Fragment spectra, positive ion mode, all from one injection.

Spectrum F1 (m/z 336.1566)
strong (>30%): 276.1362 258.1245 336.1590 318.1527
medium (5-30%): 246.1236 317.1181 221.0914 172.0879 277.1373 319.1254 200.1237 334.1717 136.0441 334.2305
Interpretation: Tentative composition C16H22N3O5+. A better scan would help confirm this. RT = 132 s

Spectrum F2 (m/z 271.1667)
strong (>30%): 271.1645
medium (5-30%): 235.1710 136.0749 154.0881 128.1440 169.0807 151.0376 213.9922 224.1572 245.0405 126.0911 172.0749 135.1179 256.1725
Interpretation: Small ions: 128.1440 C8H18N+. RT = 138 s

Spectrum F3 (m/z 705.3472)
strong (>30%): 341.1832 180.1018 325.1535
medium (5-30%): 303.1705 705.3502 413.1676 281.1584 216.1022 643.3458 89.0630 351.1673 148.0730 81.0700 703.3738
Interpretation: Small ions: 81.0700 C6H9+. RT = 249 s

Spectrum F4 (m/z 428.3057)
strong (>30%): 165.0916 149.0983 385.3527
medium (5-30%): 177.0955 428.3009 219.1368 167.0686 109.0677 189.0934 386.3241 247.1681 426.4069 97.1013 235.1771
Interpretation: Small ions: 165.0916 C10H13O2+, 97.1013 C7H13+. RT = 569 s

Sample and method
Species: Homo sapiens
Instrument: maXis impact HD
Preparation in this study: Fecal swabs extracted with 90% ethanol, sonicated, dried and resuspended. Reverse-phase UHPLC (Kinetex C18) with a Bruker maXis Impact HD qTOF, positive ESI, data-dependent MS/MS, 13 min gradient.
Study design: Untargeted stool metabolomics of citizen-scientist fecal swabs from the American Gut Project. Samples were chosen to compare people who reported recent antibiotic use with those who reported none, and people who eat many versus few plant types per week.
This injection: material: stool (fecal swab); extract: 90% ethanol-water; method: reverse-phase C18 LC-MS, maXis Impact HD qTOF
Dataset: American Gut Phase 1 - Metabolomics
